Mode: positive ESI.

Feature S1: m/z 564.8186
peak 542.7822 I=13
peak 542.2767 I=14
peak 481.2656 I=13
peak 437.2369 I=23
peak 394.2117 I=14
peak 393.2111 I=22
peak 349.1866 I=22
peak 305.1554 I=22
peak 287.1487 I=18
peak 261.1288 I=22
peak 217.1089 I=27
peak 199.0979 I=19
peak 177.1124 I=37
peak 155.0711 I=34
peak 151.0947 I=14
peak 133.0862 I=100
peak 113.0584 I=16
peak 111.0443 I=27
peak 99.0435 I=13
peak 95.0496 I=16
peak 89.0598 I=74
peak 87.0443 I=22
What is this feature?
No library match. Formula: undetermined. Small ions: 133.0862 C6H13O3+, 111.0443 C6H7O2+, 95.0496 C6H7O+, 89.0598 C4H9O2+, 87.0443 C4H7O2+. Eluted at 3.8 min.

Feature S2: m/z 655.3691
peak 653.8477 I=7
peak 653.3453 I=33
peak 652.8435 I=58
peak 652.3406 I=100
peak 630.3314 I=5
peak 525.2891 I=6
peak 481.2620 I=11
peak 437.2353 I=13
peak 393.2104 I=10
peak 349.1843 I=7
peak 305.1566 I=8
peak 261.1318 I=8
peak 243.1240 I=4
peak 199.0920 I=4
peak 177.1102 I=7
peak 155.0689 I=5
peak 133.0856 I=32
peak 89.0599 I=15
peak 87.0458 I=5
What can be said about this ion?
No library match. Formula: undetermined. Small ions: 133.0856 C6H13O3+, 89.0599 C4H9O2+. Eluted at 3.9 min.

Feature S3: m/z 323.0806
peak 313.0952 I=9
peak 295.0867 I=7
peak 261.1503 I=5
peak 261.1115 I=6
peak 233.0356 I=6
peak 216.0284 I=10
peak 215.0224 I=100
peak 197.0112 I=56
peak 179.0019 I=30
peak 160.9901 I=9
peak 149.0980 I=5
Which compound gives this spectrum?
Reads as metal adduct ion. Estimated probability 0.58. Eluted at 4.6 min.

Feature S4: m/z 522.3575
peak 522.3621 I=29 C25H52N3O6S+ (precursor)
peak 505.3316 I=20 C25H49N2O6S+ (NH3 lost)
peak 504.3571 I=7
peak 487.3269 I=11
peak 465.1948 I=6
peak 447.1812 I=12
peak 398.3463 I=11 C24H48NOS+ (CH4N2O5 lost)
peak 397.3407 I=13 C23H45N2O3+ (C2H7NO3S lost)
peak 380.3360 I=8
peak 379.3331 I=17 C23H43N2O2+ (C2H9NO4S lost)
peak 362.3266 I=5
peak 361.3216 I=11 C23H41N2O+ (C2H11NO5S lost)
peak 337.2729 I=5 C21H37O3+ (C4H15N3O3S lost)
peak 282.2811 I=6
peak 240.0988 I=11 C12H16O5+•
peak 224.0792 I=8
peak 223.0740 I=38 C7H15N2O4S+
peak 184.0725 I=10
peak 141.0656 I=8 C6H9N2O2+
peak 116.0913 I=6
peak 115.0865 I=100 C5H11N2O+
peak 70.0673 I=6
Best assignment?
C25H52N3O6S+; most likely C25H51N3O6S as [M+H]+. No structure assigned. Class: Carboxylic acids and derivatives. Estimated probability 0.90. Eluted at 6.2 min.
Possible structures for C25H51N3O6S [M+H]+ (probability): 18% CCCCCCC(O)CCCCCCCCCCC(=O)NC(CCCN)C(=O)NCCS(=O)(=O)O (in silico); 82% none of these

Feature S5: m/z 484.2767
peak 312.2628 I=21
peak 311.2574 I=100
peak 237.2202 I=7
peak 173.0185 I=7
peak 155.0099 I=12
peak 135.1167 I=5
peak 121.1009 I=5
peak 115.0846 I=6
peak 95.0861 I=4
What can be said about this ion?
A weak lead: LPG 16:1, C22H43O9P, [M+H]+. The selected precursor is its M+1 isotope peak. Estimated probability 0.60. Eluted at 6.3 min.

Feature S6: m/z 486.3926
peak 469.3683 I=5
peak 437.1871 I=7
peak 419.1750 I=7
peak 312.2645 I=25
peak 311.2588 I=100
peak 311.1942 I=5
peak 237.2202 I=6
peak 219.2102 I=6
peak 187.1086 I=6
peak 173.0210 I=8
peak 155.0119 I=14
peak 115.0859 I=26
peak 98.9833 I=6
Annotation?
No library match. Ranked ion formulas (unconfirmed): C31H52NO3+ (score 0.32, explains 48%). Small ions: 115.0859 C5H11N2O+. Eluted at 6.3 min.

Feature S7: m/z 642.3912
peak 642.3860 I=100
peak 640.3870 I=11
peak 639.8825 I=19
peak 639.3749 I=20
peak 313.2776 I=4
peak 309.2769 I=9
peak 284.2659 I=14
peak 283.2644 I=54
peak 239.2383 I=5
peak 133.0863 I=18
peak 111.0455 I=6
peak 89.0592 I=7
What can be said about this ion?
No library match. Formula: undetermined. Small ions: 133.0863 C6H13O3+, 89.0592 C4H9O2+. Eluted at 7.5 min.

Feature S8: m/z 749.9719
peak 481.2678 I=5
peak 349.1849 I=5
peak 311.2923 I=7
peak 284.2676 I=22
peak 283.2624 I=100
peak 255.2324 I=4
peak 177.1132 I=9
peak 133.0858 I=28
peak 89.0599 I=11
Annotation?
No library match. Formula: undetermined. Small ions: 133.0858 C6H13O3+, 89.0599 C4H9O2+. Eluted at 7.5 min.

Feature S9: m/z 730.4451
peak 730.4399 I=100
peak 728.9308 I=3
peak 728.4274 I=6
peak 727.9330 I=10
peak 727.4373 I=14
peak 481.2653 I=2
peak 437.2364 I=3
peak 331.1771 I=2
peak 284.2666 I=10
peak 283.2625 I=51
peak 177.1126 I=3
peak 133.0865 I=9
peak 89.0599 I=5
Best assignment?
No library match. Ranked ion formulas (unconfirmed): C41H65NO8P+ (score 0.22, explains 66%). Small ions: 133.0865 C6H13O3+, 89.0599 C4H9O2+. Eluted at 7.5 min.

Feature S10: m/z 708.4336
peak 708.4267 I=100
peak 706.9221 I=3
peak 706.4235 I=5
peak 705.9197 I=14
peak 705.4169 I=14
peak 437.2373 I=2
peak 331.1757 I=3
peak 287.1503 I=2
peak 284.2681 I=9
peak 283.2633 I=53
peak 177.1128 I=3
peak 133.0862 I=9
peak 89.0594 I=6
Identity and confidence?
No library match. Formula: undetermined. Small ions: 133.0862 C6H13O3+, 89.0594 C4H9O2+. Eluted at 7.6 min.

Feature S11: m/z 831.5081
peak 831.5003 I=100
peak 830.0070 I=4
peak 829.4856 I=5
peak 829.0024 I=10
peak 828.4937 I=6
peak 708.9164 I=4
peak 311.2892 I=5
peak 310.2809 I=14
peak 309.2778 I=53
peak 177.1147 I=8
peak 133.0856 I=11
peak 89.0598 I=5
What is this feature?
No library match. Formula: undetermined. Small ions: 133.0856 C6H13O3+, 89.0598 C4H9O2+. Eluted at 7.7 min.

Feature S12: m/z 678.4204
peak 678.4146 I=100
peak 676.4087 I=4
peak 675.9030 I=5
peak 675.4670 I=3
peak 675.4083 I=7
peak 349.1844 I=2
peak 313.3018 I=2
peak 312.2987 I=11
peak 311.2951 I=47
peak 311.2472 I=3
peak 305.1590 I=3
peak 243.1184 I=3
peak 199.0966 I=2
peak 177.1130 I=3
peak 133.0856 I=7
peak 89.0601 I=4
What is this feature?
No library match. Formula: undetermined. Small ions: 133.0856 C6H13O3+, 89.0601 C4H9O2+. Eluted at 8.1 min.

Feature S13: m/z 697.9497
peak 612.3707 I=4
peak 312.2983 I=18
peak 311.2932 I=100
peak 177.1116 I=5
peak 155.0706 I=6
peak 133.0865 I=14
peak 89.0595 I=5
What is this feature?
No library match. Formula: undetermined. Small ions: 155.0706 C8H11O3+, 133.0865 C6H13O3+. Eluted at 8.2 min.

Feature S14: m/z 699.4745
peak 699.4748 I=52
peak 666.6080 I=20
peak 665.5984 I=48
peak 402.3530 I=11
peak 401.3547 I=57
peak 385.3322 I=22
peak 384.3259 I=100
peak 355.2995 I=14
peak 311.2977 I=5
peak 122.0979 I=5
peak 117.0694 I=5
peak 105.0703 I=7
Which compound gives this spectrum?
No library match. Formula: undetermined. Small ions: 117.0694 C9H9+, 105.0703 C8H9+. Eluted at 9.0 min.

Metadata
Source: Leptospira
Mass spectrometer: maXis
Method: C18 LC-MS/MS positive mode, maXis
Strain: Manilae
Medium: medium with vitamin B12
Title: Leptospira-media-test
